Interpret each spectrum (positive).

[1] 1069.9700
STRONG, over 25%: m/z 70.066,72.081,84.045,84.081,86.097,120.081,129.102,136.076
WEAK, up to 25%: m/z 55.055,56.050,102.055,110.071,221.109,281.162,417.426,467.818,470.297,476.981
Low-mass fragments fit 136.076 C8H10NO+, 129.102 C6H13N2O+, 120.081 C8H10N+, 110.071 C5H8N3+, 102.055 C4H8NO2+, 86.097 C5H12N+, 84.081 C5H10N+, 84.045 C4H6NO+, 72.081 C4H10N+, 70.066 C4H8N+, 56.050 C3H6N+, 55.055 C4H7+. Commonly read as 136.076 (tyrosine immonium), 120.081 (phenylalanine immonium), 86.097 (leucine or isoleucine immonium), though other structures fit. RT 313 s.

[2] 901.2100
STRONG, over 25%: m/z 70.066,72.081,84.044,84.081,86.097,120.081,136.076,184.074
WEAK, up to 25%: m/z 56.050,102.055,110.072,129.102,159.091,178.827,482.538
Low-mass fragments fit 159.091 C10H11N2+, 136.076 C8H10NO+, 129.102 C6H13N2O+, 120.081 C8H10N+, 110.072 C5H8N3+, 102.055 C4H8NO2+, 86.097 C5H12N+, 84.081 C5H10N+, 84.044 C4H6NO+, 72.081 C4H10N+, 70.066 C4H8N+, 56.050 C3H6N+. Commonly read as 136.076 (tyrosine immonium), 120.081 (phenylalanine immonium), 110.072 (histidine immonium), though other structures fit. RT 329 s.

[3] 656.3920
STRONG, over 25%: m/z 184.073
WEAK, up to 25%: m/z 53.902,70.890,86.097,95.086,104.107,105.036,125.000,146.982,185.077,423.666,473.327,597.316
Best ion formula, uncertain: C32H60NNaO9P+. Another ion of the same compound would help confirm this. RT 399 s.
Peak formulas, by exact mass: 473.327: C29H45O5+ | 146.982: C2H5NaO4P+ | 86.097: C5H12N+

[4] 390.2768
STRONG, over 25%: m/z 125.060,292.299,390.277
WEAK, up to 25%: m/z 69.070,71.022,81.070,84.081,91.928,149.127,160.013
Best ion formula, uncertain: C20H41NO4P+. RT 533 s.

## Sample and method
Organism: Mus musculus
MS platform: Q Exactive
Preparation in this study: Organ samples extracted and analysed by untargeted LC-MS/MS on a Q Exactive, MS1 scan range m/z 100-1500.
Sample: sex: female
Title: ABX 3D Mouse Plates 22-28
Keywords: 3DMouse
Repository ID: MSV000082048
